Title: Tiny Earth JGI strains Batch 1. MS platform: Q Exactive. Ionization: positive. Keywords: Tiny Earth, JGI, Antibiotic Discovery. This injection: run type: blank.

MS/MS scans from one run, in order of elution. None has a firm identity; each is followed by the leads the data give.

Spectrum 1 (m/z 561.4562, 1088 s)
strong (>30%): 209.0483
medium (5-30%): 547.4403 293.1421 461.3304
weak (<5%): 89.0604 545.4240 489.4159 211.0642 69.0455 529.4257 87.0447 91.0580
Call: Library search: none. Tentative formulas, best first: C32H65O5S+ (score 0.15, explains 80%).

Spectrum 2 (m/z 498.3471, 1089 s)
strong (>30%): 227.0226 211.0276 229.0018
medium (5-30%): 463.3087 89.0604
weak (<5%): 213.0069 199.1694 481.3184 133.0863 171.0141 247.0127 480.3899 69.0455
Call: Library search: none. Tentative formulas, best first: C24H52NO7S+ (score 0.17, explains 66%). Low-mass fragments fit 89.0604 C4H9O2+.

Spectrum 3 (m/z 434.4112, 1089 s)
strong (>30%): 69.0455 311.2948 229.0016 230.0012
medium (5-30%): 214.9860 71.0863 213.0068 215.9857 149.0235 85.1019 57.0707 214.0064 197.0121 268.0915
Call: Tentative composition C27H52N3O+.

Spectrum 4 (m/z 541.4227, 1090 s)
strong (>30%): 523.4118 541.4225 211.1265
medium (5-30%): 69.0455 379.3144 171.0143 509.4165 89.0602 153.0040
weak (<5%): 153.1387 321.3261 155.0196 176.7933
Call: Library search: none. Formula: undetermined. Low-mass fragments fit 89.0602 C4H9O2+, 69.0455 C3H5N2+.

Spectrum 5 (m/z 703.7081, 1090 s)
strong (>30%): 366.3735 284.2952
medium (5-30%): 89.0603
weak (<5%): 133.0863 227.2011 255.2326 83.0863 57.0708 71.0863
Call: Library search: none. Tentative formulas, best first: C46H91N2O2+ (score 0.30, explains 90%). Low-mass fragments fit 89.0603 C4H9O2+.

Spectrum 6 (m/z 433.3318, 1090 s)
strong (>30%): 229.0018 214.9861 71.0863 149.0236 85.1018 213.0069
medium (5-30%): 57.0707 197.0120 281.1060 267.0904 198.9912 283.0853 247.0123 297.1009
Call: Ion formula C27H45O4+; adduct and structure open. Some main peaks are unassigned, so the spectrum may be mixed.

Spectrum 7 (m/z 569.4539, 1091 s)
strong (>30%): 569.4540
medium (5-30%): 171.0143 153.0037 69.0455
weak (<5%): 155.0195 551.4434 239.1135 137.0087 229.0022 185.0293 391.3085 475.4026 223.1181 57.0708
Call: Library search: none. Formula: undetermined. Mass differences fit H2O to 551.4434. Low-mass fragments fit 69.0455 C3H5N2+.

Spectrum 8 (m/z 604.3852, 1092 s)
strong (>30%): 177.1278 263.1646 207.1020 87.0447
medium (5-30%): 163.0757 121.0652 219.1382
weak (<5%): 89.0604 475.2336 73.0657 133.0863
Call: [M+NH4]+ of C34H50O8, probably Cc1cc(CCC(=O)OCCOCCOCCOC(=O)CCc2cc(C)c(O)c(C(C)(C)C)c2)cc(C(C)(C)C)c1O.
Ranked candidates for C34H50O8 [M+NH4]+: Cc1cc(CCC(=O)OCCOCCOCCOC(=O)CCc2cc(C)c(O)c(C(C)(C)C)c2)cc(C(C)(C)C)c1O, p=0.72; something else, p=0.28

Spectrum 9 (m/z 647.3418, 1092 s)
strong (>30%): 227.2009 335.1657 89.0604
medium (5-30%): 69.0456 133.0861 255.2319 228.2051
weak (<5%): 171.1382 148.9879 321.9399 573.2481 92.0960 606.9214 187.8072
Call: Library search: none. Formula: undetermined. Low-mass fragments fit 89.0604 C4H9O2+, 69.0456 C3H5N2+. Possible markers: 89.0604 (polyethylene glycol unit).

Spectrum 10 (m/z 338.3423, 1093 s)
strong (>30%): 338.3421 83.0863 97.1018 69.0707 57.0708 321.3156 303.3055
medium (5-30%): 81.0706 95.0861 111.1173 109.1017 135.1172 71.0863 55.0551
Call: C22H44NO+; most likely C22H43NO as [M+H]+. No structure assigned.

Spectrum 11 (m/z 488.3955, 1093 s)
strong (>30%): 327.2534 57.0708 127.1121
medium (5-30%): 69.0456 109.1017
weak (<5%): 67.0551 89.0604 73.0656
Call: Tentative composition C27H54NO6+.

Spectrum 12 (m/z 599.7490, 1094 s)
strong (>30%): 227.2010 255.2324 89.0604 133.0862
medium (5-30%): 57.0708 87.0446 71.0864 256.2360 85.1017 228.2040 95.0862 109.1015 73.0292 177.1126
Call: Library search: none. Formula: undetermined. Low-mass fragments fit 133.0862 C6H13O3+, 89.0604 C4H9O2+, 57.0708 C4H9+. Possible markers: 133.0862 (polyethylene glycol unit), 89.0604 (polyethylene glycol unit).

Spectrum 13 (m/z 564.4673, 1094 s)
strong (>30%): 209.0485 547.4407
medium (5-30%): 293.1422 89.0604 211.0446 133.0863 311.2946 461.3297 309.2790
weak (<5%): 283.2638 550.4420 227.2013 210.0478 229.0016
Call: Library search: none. Formula: undetermined. Mass differences fit NH3 to 547.4407. Low-mass fragments fit 133.0863 C6H13O3+, 89.0604 C4H9O2+. Possible markers: 89.0604 (polyethylene glycol unit).

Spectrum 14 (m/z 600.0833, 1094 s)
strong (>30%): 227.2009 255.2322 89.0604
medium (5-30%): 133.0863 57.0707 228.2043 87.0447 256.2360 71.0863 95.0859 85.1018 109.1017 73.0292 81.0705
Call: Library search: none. Formula: undetermined. Low-mass fragments fit 133.0863 C6H13O3+, 89.0604 C4H9O2+, 57.0707 C4H9+. Possible markers: 133.0863 (polyethylene glycol unit), 89.0604 (polyethylene glycol unit).

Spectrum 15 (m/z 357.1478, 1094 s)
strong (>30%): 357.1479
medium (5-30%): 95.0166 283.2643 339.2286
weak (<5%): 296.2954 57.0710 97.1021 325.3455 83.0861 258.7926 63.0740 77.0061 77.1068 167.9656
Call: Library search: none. Formula: undetermined. Low-mass fragments fit 97.1021 C7H13+, 83.0861 C6H11+.

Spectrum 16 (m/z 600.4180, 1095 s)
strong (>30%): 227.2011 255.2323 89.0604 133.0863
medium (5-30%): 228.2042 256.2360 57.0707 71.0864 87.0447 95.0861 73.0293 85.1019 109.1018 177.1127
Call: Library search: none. Formula: undetermined. Low-mass fragments fit 133.0863 C6H13O3+, 89.0604 C4H9O2+, 57.0707 C4H9+. Possible markers: 133.0863 (polyethylene glycol unit), 89.0604 (polyethylene glycol unit).

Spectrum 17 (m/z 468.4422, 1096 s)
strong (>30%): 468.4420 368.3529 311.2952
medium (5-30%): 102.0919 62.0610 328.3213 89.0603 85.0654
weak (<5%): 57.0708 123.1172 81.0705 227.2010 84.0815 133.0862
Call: [M+H]+ of C29H57NO3; probably CCCCCCCCCCCCCCCCCC(=O)OCCN1C(C)(C)CC(O)CC1(C)C or a near isomer. Class: Fatty Acyls.
Ranked candidates for C29H57NO3 [M+H]+: CCCCCCCCCCCCCCCCCC(=O)OCCN1C(C)(C)CC(O)CC1(C)C, p=0.71; something else, p=0.29

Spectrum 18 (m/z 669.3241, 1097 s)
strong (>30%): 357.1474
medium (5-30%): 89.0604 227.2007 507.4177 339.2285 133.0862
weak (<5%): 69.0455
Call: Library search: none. Formula: undetermined. Low-mass fragments fit 133.0862 C6H13O3+, 89.0604 C4H9O2+.

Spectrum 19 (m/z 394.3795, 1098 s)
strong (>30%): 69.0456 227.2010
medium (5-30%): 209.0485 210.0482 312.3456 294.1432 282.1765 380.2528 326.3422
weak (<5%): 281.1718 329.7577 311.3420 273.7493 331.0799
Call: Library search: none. Tentative formulas, best first: C24H48N3O+ (score 0.29, explains 37%). Low-mass fragments fit 69.0456 C3H5N2+.

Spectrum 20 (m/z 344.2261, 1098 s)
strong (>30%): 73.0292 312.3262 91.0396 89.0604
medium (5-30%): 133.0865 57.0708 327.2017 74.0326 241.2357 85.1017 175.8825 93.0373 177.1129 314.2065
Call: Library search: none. Formula: undetermined. Low-mass fragments fit 91.0396 C3H7O3+, 89.0604 C4H9O2+, 73.0292 C3H5O2+. Possible markers: 89.0604 (polyethylene glycol unit).

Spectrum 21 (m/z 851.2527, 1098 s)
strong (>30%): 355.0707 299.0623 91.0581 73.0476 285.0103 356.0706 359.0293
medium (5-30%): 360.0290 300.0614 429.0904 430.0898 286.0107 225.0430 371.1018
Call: Reads as siloxane background ion.

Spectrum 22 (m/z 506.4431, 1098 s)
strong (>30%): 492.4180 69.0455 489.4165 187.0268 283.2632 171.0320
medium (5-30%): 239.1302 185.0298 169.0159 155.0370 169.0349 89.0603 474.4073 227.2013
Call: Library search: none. Formula: undetermined. Mass differences fit NH3 to 489.4165. Low-mass fragments fit 89.0603 C4H9O2+, 69.0455 C3H5N2+. Possible markers: 89.0603 (polyethylene glycol unit).

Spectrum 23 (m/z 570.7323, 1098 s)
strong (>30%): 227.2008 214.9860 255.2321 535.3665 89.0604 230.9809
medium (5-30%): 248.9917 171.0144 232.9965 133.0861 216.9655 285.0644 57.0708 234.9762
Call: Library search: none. Formula: undetermined. Low-mass fragments fit 89.0604 C4H9O2+, 57.0708 C4H9+. Possible markers: 89.0604 (polyethylene glycol unit).

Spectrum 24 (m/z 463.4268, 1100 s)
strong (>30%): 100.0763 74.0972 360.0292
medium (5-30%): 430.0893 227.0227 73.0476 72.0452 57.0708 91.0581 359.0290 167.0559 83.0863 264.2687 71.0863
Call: Tentative composition C29H55N2O2+.

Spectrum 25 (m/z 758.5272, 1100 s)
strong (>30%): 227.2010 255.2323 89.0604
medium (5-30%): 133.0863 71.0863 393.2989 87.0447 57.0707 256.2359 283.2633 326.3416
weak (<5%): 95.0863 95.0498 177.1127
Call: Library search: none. Formula: undetermined. Low-mass fragments fit 133.0863 C6H13O3+, 89.0604 C4H9O2+, 71.0863 C5H11+. Possible markers: 133.0863 (polyethylene glycol unit), 89.0604 (polyethylene glycol unit).

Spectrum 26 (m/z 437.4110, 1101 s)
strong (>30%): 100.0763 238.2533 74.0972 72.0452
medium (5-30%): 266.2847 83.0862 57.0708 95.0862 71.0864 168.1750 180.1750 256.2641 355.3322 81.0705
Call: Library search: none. Tentative formulas, best first: C27H53N2O2+ (score 0.79, explains 100%). Low-mass fragments fit 100.0763 C5H10NO+, 74.0972 C4H12N+, 72.0452 C3H6NO+.

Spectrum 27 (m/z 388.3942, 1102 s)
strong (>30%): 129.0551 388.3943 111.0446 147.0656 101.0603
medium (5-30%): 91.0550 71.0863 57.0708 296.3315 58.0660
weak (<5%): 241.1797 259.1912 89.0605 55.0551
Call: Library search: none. Formula: undetermined. Low-mass fragments fit 129.0551 C6H9O3+, 111.0446 C6H7O2+, 101.0603 C5H9O2+.

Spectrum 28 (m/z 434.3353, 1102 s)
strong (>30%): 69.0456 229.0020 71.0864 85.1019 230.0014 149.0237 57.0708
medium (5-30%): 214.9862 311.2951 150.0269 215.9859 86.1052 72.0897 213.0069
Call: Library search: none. Formula: undetermined. Low-mass fragments fit 85.1019 C6H13+, 71.0864 C5H11+, 69.0456 C3H5N2+.

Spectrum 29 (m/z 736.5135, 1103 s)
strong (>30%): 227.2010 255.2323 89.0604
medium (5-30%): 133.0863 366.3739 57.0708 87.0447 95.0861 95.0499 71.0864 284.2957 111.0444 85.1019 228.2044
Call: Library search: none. Tentative formulas, best first: C38H75NO10P+ (score 0.79, explains 87%). Top candidate: [M+H]+ of C38H74NO10P. Low-mass fragments fit 133.0863 C6H13O3+, 89.0604 C4H9O2+, 87.0447 C4H7O2+. Possible markers: 133.0863 (polyethylene glycol unit), 89.0604 (polyethylene glycol unit).
